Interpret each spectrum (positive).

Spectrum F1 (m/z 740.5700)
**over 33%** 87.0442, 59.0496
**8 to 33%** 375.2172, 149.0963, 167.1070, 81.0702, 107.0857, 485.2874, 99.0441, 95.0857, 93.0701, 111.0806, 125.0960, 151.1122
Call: Fragments with one fitting formula: 151.1122 C10H15O+, 107.0857 C8H11+, 95.0857 C7H11+, 93.0701 C7H9+, 87.0442 C4H7O2+, 81.0702 C6H9+, 59.0496 C3H7O+. Candidate ion formulas, none certain: C42H78NO9+ (score 0.36, explains 95%). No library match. It comes off at 413 s.

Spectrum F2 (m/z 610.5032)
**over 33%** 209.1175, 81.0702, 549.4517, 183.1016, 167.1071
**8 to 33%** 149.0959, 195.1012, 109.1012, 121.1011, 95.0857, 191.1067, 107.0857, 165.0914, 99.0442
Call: Candidate ion formulas, none certain: C36H68NO6+ (score 0.83, explains 100%). Under C36H68NO6+: fragments: 549.4517 C34H61O5+, 209.1175 C12H17O3+, 195.1012 C11H15O3+, 191.1067 C12H15O2+, 183.1016 C10H15O3+, 167.1071 C10H15O2+, 165.0914 C10H13O2+, 149.0959 C10H13O+, 109.1012 C8H13+, 107.0857 C8H11+, 99.0442 C5H7O2+, 95.0857 C7H11+, 81.0702 C6H9+. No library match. It comes off at 415 s.

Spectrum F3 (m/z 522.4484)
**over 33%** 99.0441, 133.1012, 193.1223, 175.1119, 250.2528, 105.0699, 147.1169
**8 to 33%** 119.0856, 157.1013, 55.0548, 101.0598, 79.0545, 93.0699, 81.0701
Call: Fragments with one fitting formula: 157.1013 C12H13+, 147.1169 C11H15+, 119.0856 C9H11+, 105.0699 C8H9+, 93.0699 C7H9+, 81.0701 C6H9+, 79.0545 C6H7+, 55.0548 C4H7+. No formula scored well. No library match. It comes off at 415 s.

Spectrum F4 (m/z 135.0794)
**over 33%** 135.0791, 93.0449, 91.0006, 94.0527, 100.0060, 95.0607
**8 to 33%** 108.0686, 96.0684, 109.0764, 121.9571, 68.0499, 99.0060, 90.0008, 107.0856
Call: Mass differences fit HCN to 108.0686. Fragments with one fitting formula: 107.0856 C8H11+, 95.0607 C5H7N2+, 93.0449 C5H5N2+, 68.0499 C4H6N+. No formula scored well. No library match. It comes off at 415 s.

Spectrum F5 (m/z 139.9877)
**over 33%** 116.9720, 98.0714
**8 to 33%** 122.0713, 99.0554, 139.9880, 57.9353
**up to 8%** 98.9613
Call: Likely inorganic or metal-containing ion. A better scan would help confirm this. It comes off at 416 s.

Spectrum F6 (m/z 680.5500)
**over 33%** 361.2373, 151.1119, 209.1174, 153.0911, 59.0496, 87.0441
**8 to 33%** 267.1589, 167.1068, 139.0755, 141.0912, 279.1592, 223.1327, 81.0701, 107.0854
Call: Fragments with one fitting formula: 107.0854 C8H11+, 87.0441 C4H7O2+, 81.0701 C6H9+, 59.0496 C3H7O+. Candidate ion formulas, none certain: C37H78NO7S+ (score 0.08, explains 100%). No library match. It comes off at 416 s.

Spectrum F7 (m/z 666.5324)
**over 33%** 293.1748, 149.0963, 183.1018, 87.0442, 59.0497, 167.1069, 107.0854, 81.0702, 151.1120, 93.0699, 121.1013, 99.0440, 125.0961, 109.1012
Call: Likely formula C39H68O7 ([M+NH4]+, ion C39H72NO7+). A better scan would help confirm this. It comes off at 416 s.
Ranked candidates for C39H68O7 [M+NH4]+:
Uvaricin, CCCCCCCCCCC(OC(C)=O)C1CCC(C2CCC(C(O)CCCCCCCCCCCCC3=CC(C)OC3=O)O2)O1, p=21%
CCCCCCCCCCCCC=CCCC(O)C1CCC(C2CCC(CCCCCCC(O)CC3=CC(C)OC3=O)O2)OCO1, p=4%
other, p=75%
Assigned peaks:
293.1748 C17H25O4+
183.1018 C10H15O3+
167.1069 C10H15O2+
151.1120 C10H15O+
149.0963 C10H13O+
109.1012 C8H13+
107.0854 C8H11+
99.0440 C5H7O2+
93.0699 C7H9+
87.0442 C4H7O2+
81.0702 C6H9+
59.0497 C3H7O+

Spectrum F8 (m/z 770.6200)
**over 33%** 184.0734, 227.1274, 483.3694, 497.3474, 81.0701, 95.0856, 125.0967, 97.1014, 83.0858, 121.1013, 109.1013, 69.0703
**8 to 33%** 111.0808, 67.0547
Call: Fragments with one fitting formula: 111.0808 C7H11O+, 109.1013 C8H13+, 97.1014 C7H13+, 95.0856 C7H11+, 83.0858 C6H11+, 81.0701 C6H9+, 69.0703 C5H9+, 67.0547 C5H7+. No formula scored well. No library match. It comes off at 418 s.

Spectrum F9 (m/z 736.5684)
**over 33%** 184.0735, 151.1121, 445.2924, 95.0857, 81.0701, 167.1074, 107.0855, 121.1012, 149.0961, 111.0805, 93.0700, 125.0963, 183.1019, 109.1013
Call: Fragments with one fitting formula: 151.1121 C10H15O+, 109.1013 C8H13+, 107.0855 C8H11+, 95.0857 C7H11+, 93.0700 C7H9+, 81.0701 C6H9+. Candidate ion formulas, none certain: C41H79NNaO8+ (score 0.11, explains 94%). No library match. It comes off at 419 s.

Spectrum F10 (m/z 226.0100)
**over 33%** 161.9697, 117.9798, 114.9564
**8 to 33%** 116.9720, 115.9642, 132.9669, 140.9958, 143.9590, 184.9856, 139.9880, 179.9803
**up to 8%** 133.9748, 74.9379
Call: Likely inorganic or metal-containing ion. It comes off at 420 s.

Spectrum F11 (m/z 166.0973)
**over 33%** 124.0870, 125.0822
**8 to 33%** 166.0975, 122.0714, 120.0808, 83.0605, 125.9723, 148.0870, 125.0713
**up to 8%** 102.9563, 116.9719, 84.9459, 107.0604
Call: Likely formula C8H11N3O ([M+H]+, ion C8H12N3O+). It comes off at 420 s.
Ranked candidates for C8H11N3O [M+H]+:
N-(2,5-dimethylpyrimidin-4-yl)acetamide, CC(=O)Nc1nc(C)ncc1C (in silico), p=9%
CC(=O)Nc1cnc(C)nc1C (in silico), p=4%
CC(=O)Nc1nc(C)cnc1C (in silico), p=4%
other, p=83%
Assigned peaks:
166.0975 C8H12N3O+ (precursor)
148.0870 C8H10N3+ loss of H2O
125.0713 C6H9N2O+ loss of C2H3N
124.0870 C6H10N3+ loss of C2H2O
122.0714 C6H8N3+ loss of C2H4O
107.0604 C6H7N2+ loss of C2H5NO
83.0605 C4H7N2+ loss of C4H5NO

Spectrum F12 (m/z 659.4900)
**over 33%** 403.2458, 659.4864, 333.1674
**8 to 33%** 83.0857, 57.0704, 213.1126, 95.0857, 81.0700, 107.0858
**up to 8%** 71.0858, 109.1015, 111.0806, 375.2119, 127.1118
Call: Fragments with one fitting formula: 109.1015 C8H13+, 107.0858 C8H11+, 95.0857 C7H11+, 83.0857 C6H11+, 81.0700 C6H9+, 71.0858 C5H11+, 57.0704 C4H9+. No formula scored well. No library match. It comes off at 421 s.

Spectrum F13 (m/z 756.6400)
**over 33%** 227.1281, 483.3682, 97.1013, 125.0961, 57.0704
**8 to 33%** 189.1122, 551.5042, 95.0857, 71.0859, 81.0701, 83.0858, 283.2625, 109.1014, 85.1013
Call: Fragments with one fitting formula: 109.1014 C8H13+, 97.1013 C7H13+, 95.0857 C7H11+, 85.1013 C6H13+, 83.0858 C6H11+, 81.0701 C6H9+, 71.0859 C5H11+, 57.0704 C4H9+. No formula scored well. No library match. It comes off at 421 s.

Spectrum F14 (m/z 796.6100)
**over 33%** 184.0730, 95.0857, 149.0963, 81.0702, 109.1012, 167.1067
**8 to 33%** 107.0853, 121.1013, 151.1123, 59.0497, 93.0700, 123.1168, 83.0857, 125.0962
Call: Fragments with one fitting formula: 151.1123 C10H15O+, 123.1168 C9H15+, 109.1012 C8H13+, 107.0853 C8H11+, 95.0857 C7H11+, 93.0700 C7H9+, 83.0857 C6H11+, 81.0702 C6H9+, 59.0497 C3H7O+. No formula scored well. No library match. It comes off at 421 s.

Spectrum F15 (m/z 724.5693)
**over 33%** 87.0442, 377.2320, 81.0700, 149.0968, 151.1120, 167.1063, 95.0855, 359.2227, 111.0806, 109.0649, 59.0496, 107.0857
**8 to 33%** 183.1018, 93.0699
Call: Fragments with one fitting formula: 149.0968 C10H13O+, 107.0857 C8H11+, 95.0855 C7H11+, 93.0699 C7H9+, 87.0442 C4H7O2+, 81.0700 C6H9+, 59.0496 C3H7O+. Candidate ion formulas, none certain: C42H78NO8+ (score 0.43, explains 100%). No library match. It comes off at 422 s.

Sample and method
Source: Homo sapiens
Instrument: Q Exactive
Run details: clinical group: healthy; method: C18 positive ESI, Q Exactive; material: vagina; extract: ethanol-water (9:1)
Project: Amerindians UrbanizationGradient
